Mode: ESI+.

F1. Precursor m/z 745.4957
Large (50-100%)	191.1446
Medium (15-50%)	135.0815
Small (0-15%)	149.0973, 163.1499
Formula candidates: C43H69O10+ 0.52. If right, neutral C43H68O10, [M+H]+. Under C43H69O10+: assigned ions: 191.1446 C13H19O+, 163.1499 C12H19+, 149.0973 C10H13O+, 135.0815 C9H11O+. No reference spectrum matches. RT = 2690 s

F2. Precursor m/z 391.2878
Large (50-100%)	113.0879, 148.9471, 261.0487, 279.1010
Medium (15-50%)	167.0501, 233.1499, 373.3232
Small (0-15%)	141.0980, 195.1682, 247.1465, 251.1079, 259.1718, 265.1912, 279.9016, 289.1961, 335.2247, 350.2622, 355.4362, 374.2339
Best ion formula, uncertain: C24H39O4+. Some main peaks are unassigned, so the spectrum may be mixed. RT = 2697 s

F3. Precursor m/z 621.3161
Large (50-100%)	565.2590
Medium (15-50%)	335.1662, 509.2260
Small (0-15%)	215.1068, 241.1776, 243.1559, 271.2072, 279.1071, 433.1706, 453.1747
Ion formula C33H51O7P2+; adduct and structure open. This scan alone may not settle the call. RT = 2763 s

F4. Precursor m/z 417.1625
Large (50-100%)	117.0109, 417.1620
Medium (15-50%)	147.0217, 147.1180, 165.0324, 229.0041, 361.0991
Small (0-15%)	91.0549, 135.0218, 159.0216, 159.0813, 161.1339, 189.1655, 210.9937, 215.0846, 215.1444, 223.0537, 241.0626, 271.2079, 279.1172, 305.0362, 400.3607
[M+H]+ of C19H30O6P2; a weak lead is CC(C)(C)c1ccc(OP2OCC3(COP(O)OC3)CO2)c(C(C)(C)C)c1 or something close to it. Estimated probability 0.52. RT = 2789 s.
Structure candidates for C19H30O6P2 [M+H]+, most likely first: 0.34 CC(C)(C)c1ccc(OP2OCC3(COP(O)OC3)CO2)c(C(C)(C)C)c1 | 0.03 CC(C)(C)c1cccc(C(C)(C)C)c1OP1OCC2(COP(O)OC2)CO1 (in silico) | 0.63 not listed
Peaks: m/z 417.1620 C19H31O6P2+ precursor | m/z 361.0991 C15H23O6P2+ loss of C4H8 | m/z 305.0362 C11H15O6P2+ loss of C8H16 | m/z 229.0041 C5H11O6P2+ loss of C14H20 | m/z 223.0537 C11H12O3P+ loss of C8H19O3P | m/z 215.0846 C10H16O3P+ | m/z 210.9937 C5H9O5P2+ | m/z 161.1339 C12H17+ | m/z 159.0216 C6H8O3P+ | m/z 147.1180 C11H15+ | m/z 147.0217 C5H8O3P+ | m/z 91.0549 C7H7+

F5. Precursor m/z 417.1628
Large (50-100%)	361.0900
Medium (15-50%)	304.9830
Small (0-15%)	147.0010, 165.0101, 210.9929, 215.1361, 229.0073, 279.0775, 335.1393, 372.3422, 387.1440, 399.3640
Ion formula C19H31O6P2+; adduct and structure open. This scan alone may not settle the call. Some main peaks are unassigned, so the spectrum may be mixed. RT = 2855 s

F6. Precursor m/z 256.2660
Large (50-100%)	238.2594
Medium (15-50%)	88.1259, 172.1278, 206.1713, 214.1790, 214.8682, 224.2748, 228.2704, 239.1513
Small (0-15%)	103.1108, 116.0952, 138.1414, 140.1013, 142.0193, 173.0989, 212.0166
Best ion formula, uncertain: C16H34NO+. Possibly formed in the source. Some main peaks are unassigned, so the spectrum may be mixed. RT = 2905 s

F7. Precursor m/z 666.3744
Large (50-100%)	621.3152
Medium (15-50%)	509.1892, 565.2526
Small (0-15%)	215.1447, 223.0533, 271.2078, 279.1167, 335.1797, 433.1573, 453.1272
Precursor loses C2H7N to 621.3152. Formula candidates: C35H58NO7P2+ 0.45. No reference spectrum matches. RT = 2936 s

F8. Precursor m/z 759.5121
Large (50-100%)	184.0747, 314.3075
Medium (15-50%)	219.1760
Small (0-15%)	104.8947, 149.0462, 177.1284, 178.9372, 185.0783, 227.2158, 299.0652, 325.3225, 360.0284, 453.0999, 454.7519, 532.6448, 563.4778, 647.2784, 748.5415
Formula candidates: C36H77N2O10P2+ 0.08. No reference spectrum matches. RT = 2970 s

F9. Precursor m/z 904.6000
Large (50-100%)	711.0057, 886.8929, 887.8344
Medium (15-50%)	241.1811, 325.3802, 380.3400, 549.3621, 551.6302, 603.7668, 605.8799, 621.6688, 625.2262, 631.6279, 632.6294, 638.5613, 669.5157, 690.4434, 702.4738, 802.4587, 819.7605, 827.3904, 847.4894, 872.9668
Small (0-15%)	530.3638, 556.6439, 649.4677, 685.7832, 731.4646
Best ion formula, uncertain: C47H87NO13P+. RT = 3005 s

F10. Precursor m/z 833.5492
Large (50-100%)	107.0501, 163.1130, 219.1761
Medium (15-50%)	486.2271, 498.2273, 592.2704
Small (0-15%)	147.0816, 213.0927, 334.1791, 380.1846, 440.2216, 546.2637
Low-mass fragments fit 163.1130 C11H15O+, 107.0501 C7H7O+. Formula: undetermined. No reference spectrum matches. RT = 3013 s

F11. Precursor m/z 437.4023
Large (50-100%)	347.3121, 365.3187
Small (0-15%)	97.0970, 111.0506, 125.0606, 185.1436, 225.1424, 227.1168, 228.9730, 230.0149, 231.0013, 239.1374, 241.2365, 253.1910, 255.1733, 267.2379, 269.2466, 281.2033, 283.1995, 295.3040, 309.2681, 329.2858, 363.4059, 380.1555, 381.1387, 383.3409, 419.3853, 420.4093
Best ion formula, uncertain: C28H53O3+. This scan alone may not settle the call. Some main peaks are unassigned, so the spectrum may be mixed. RT = 3056 s

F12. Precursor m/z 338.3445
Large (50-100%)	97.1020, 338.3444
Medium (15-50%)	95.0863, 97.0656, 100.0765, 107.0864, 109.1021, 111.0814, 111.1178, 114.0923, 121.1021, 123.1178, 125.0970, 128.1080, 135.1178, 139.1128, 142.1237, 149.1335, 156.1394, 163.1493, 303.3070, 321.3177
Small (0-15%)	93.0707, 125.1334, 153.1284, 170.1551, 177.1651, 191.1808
Likely formula C22H43NO ([M+H]+, ion C22H44NO+). Likely class: Fatty Acyls. Estimated probability 0.95. RT = 3060 s.
Peaks: m/z 338.3444 C22H44NO+ precursor | m/z 321.3177 C22H41O+ loss of NH3 | m/z 303.3070 C22H39+ loss of H2O + NH3 | m/z 177.1651 C13H21+ loss of C9H23NO | m/z 170.1551 C10H20NO+ loss of C12H24 | m/z 163.1493 C12H19+ loss of C10H25NO | m/z 156.1394 C9H18NO+ loss of C13H26 | m/z 153.1284 C10H17O+ loss of C12H27N | m/z 149.1335 C11H17+ loss of C11H27NO | m/z 142.1237 C8H16NO+ loss of C14H28 | m/z 139.1128 C9H15O+ loss of C13H29N | m/z 135.1178 C10H15+ | m/z 128.1080 C7H14NO+ | m/z 125.1334 C9H17+ | m/z 125.0970 C8H13O+ | m/z 123.1178 C9H15+ | m/z 121.1021 C9H13+ | m/z 114.0923 C6H12NO+ | m/z 111.1178 C8H15+ | m/z 111.0814 C7H11O+ | m/z 109.1021 C8H13+ | m/z 107.0864 C8H11+ | m/z 100.0765 C5H10NO+ | m/z 97.1020 C7H13+ | m/z 97.0656 C6H9O+ | m/z 95.0863 C7H11+ | m/z 93.0707 C7H9+

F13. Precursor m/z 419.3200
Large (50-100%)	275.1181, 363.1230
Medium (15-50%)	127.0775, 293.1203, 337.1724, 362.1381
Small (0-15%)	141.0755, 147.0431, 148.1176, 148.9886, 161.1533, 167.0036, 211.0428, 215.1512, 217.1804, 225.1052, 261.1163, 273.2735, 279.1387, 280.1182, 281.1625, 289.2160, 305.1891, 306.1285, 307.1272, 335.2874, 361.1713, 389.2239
Best ion formula, uncertain: C26H43O4+. This scan alone may not settle the call. Some main peaks are unassigned, so the spectrum may be mixed. RT = 3060 s

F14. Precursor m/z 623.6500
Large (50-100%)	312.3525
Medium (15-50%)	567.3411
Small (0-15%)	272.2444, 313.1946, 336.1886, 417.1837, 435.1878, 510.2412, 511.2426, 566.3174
Formula candidates: C40H83N2O2+ 0.11. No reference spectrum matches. RT = 3086 s

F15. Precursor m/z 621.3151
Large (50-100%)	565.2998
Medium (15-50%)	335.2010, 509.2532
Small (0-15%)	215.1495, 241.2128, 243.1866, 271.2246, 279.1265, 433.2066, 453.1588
Ion formula C33H51O7P2+; adduct and structure open. This scan alone may not settle the call. RT = 3150 s

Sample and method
Organism or sample type: Mus musculus
Mass spectrometer: LTQ Orbitrap Velos
Preparation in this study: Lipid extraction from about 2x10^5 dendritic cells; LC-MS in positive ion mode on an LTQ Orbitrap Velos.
Treatment: West Nile virus wild type (WNV-NY)
Time: 24 h
Method: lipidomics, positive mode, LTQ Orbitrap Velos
Material: dendritic cells
Title: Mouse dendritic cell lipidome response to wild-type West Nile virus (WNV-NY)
Tags: omics, proteomics, West Nile virus
